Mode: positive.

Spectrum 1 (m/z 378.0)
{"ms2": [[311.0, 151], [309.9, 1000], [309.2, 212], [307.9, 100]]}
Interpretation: Likely inorganic or metal-containing ion. Retention 31.7 min. Energy setting: 35.

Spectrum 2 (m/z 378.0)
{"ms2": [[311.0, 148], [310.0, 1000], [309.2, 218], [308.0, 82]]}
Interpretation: Likely inorganic or metal-containing ion. This scan alone may not settle the call. Retention 31.8 min. Energy setting: 35.

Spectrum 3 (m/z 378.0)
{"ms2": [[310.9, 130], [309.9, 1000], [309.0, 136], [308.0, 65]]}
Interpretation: Likely inorganic or metal-containing ion. Retention 31.8 min. Energy setting: 35.

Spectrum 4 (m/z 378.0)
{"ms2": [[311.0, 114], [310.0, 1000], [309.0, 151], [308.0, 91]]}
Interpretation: Likely inorganic or metal-containing ion. Retention 32.0 min. Energy setting: 35.

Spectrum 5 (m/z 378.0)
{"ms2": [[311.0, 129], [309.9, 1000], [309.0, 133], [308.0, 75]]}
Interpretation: Likely inorganic or metal-containing ion. Retention 32.0 min. Energy setting: 35.

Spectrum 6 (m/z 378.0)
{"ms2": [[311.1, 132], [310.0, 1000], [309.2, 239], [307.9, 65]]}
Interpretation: Likely inorganic or metal-containing ion. This scan alone may not settle the call. Retention 32.1 min. Energy setting: 35.

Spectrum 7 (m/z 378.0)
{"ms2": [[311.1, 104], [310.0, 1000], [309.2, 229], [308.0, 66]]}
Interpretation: Likely inorganic or metal-containing ion. This scan alone may not settle the call. Retention 32.1 min. Energy setting: 35.

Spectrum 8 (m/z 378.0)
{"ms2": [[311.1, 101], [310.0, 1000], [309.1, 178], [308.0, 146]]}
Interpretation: Likely inorganic or metal-containing ion. Retention 32.1 min. Energy setting: 35.

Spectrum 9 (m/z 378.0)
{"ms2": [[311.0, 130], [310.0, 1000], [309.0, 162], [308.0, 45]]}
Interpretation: Likely inorganic or metal-containing ion. This scan alone may not settle the call. Retention 32.1 min. Energy setting: 35.

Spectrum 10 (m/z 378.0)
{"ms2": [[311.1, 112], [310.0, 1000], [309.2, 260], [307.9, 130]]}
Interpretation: Likely inorganic or metal-containing ion. Retention 32.1 min. Energy setting: 35.

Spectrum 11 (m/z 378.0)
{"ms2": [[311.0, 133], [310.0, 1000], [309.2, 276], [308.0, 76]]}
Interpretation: Likely inorganic or metal-containing ion. This scan alone may not settle the call. Retention 32.1 min. Energy setting: 35.

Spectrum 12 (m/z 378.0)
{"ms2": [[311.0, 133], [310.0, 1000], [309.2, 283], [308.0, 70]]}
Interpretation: Likely inorganic or metal-containing ion. This scan alone may not settle the call. Retention 32.2 min. Energy setting: 35.

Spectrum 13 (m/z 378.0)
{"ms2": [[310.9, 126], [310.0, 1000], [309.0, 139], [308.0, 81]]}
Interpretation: Likely inorganic or metal-containing ion. Retention 32.2 min. Energy setting: 35.

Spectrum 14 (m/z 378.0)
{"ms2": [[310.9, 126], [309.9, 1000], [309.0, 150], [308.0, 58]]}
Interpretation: Likely inorganic or metal-containing ion. Retention 32.2 min. Energy setting: 35.

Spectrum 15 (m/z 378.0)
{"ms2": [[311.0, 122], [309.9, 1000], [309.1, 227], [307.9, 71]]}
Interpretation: Likely inorganic or metal-containing ion. Retention 32.2 min. Energy setting: 35.

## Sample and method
Listed for the study as a whole: Arabidopsis thaliana, blank sample
Mass spectrometer: LTQ-FT (Thermo Fisher Scientific)
This injection: genotype: wild-type; organism: Arabidopsis thaliana; tissue: leaf
Project: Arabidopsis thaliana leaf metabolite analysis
